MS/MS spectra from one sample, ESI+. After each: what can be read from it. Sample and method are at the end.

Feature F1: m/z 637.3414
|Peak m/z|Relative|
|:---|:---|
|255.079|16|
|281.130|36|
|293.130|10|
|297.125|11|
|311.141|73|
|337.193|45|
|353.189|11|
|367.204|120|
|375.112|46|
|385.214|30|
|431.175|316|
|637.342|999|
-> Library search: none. Candidate ion formulas, none certain: C34H55O7P2+ (score 0.46, explains 97%). Eluted at 15.7 min.

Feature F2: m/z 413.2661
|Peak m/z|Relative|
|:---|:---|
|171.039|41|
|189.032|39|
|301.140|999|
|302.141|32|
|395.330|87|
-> Best ion formula, uncertain: C24H38NaO4+. Eluted at 15.3 min.

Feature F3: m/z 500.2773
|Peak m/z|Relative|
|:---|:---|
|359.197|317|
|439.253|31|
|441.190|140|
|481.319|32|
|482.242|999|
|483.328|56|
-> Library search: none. Candidate ion formulas, none certain: C25H43NO7P+ (score 0.45, explains 65%). Eluted at 6.2 min.

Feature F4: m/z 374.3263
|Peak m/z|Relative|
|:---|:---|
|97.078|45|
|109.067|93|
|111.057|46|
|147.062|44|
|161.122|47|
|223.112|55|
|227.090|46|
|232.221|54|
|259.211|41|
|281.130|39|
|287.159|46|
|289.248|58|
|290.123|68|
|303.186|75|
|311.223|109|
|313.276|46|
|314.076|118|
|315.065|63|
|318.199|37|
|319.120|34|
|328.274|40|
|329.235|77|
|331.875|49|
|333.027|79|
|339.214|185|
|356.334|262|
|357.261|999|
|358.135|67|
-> Best ion formula, uncertain: C21H44NO4+. This scan alone may not settle the call. Much of the strong signal is not assigned to this ion. Eluted at 10.0 min.

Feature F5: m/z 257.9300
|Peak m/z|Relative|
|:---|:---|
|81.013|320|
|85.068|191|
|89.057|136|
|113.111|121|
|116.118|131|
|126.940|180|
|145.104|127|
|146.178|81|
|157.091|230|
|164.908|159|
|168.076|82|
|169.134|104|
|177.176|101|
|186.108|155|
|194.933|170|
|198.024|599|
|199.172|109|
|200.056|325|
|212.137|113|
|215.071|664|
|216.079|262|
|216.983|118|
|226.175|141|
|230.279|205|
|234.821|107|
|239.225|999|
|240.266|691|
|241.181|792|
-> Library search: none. No confident formula. Eluted at 13.2 min.

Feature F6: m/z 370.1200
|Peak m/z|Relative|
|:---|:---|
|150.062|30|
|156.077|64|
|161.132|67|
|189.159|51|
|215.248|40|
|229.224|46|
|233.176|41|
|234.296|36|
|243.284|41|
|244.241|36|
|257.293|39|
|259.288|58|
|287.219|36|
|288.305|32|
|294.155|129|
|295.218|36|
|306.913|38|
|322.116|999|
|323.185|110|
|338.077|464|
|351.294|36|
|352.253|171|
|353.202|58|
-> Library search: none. No confident formula. Precursor loses CH4S to 322.116. By mass alone: 161.132 C12H17+, 156.077 C6H10N3O2+. Eluted at 3.4 min.

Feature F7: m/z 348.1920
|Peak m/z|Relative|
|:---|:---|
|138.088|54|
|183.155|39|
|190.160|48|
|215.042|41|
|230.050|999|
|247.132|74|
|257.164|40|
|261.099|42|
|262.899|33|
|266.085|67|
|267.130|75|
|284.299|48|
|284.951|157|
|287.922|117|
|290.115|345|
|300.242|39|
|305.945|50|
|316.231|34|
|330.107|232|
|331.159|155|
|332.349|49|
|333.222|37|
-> Best ion formula, uncertain: C18H26N3O4+. Much of the strong signal is not assigned to this ion. Eluted at 2.6 min.

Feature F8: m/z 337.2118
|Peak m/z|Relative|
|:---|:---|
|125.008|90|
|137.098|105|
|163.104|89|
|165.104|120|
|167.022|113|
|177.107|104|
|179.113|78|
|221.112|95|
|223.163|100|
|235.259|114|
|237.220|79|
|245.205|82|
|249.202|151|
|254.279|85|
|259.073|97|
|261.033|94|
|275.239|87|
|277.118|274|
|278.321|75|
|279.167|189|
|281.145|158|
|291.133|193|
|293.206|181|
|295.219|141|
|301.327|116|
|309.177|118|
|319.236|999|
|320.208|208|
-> Best ion formula, uncertain: C18H29N2O4+. This scan alone may not settle the call. Much of the strong signal is not assigned to this ion. Eluted at 31.6 min.

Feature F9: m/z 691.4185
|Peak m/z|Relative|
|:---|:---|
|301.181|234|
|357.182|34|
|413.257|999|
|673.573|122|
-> Best ion formula, uncertain: C40H60NaO8+. This scan alone may not settle the call. Eluted at 33.8 min.

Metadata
MS platform: LTQ Velos ETD
Sample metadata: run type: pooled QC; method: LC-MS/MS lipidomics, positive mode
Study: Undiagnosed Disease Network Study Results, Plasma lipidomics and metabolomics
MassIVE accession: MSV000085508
